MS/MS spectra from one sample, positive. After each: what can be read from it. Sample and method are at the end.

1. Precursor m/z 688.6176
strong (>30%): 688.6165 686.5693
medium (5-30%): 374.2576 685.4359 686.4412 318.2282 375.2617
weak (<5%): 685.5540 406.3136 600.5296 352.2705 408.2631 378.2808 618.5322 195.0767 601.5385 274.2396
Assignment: Likely inorganic or metal-containing ion. This scan alone may not settle the call. (p = 0.61). It comes off at 7.8 min.

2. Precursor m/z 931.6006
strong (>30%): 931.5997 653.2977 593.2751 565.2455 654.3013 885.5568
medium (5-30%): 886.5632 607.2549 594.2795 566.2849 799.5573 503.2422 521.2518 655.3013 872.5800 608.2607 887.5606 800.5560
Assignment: Precursor loses C2H6O to 885.5568, C5H8O4 to 799.5573. It comes off at 7.5 min.

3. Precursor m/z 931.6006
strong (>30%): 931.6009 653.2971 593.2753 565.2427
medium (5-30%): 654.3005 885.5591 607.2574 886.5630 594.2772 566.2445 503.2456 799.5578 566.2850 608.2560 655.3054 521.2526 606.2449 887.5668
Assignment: Precursor loses C2H6O to 885.5591, C5H8O4 to 799.5578. It comes off at 7.5 min.

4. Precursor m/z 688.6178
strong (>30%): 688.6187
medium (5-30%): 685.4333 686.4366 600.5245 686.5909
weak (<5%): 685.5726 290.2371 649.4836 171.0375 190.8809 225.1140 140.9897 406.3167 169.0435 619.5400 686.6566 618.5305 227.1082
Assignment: Likely inorganic or metal-containing ion. This scan alone may not settle the call. (p = 0.64). It comes off at 7.4 min.

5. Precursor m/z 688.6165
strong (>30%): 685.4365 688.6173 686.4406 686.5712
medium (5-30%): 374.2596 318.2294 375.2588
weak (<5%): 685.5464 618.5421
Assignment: Likely inorganic or metal-containing ion. This scan alone may not settle the call. (p = 0.67). It comes off at 7.9 min.

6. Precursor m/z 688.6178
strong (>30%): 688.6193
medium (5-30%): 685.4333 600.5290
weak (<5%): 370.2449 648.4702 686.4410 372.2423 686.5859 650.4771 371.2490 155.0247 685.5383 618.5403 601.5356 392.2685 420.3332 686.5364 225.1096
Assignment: Likely inorganic or metal-containing ion. This scan alone may not settle the call. (p = 0.52). It comes off at 7.5 min.

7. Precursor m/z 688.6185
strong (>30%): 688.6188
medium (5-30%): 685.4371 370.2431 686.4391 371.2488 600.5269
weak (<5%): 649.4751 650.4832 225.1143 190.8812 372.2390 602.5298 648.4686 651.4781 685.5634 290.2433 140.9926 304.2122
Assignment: Likely inorganic or metal-containing ion. This scan alone may not settle the call. (p = 0.75). It comes off at 7.5 min.

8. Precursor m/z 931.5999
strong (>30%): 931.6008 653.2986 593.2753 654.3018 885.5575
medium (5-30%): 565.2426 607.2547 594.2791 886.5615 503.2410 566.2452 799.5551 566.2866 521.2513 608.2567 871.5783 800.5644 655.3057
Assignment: Precursor loses C2H6O to 885.5575, C2H4O2 to 871.5783, C5H8O4 to 799.5551. It comes off at 7.5 min.

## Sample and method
Species: Moorena bouillonii
MS platform: impact HD
Material: cyanobacterial biomass
Latitude and longitude as deposited: 10.57 N, 72.63 E
Setting: Lakshadweep Islands
Shrimp association: shrimp
Extract: dichloromethane-methanol (2:1)
Study: Moorena bouillonii extracts
Repository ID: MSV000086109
